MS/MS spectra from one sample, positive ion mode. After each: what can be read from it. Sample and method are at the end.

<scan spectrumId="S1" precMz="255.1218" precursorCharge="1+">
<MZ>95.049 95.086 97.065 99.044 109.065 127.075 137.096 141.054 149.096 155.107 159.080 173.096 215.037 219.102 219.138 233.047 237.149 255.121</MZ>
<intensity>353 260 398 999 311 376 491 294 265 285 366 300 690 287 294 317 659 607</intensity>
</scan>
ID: Precursor loses C6H10O4 to 109.065. Low-mass fragments fit 95.086 C7H11+. Formula: undetermined. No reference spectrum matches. Eluted at 2.1 min.

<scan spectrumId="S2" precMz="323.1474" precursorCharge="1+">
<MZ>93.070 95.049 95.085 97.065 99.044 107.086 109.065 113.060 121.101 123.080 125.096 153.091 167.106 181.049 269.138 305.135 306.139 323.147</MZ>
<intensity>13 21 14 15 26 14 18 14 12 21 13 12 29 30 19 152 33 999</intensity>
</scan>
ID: Fragments: 305.135 C15H22NaO5+, 181.049 C9H9O4+, 167.106 C10H15O2+, 123.080 C8H11O+, 99.044 C5H7O2+, 95.049 C6H7O+. Likely formula C15H24O6 ([M+Na]+, ion C15H24NaO6+). (p = 0.86). Eluted at 2.1 min.

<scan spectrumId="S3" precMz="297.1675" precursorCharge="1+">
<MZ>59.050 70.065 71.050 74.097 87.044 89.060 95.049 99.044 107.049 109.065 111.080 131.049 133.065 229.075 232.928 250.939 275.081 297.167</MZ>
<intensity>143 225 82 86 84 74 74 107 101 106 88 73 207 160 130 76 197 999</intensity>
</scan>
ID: Low-mass fragments fit 74.097 C4H12N+, 70.065 C4H8N+, 59.050 C3H7O+. Commonly read as 70.065 (proline immonium), though other structures fit. Formula: undetermined. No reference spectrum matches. Eluted at 2.2 min.

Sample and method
Sample origin: Homo sapiens
MS platform: Q Exactive
Study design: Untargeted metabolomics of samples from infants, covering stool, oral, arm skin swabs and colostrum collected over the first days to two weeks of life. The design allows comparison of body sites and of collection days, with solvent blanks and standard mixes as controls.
Sample metadata: extract: ethanol-water (9:1); material: oral cavity swab; method: C18 reverse phase, positive ESI, Q Exactive; time: day 0
Tags: SEED, untargeted metabolomics, fecal
MassIVE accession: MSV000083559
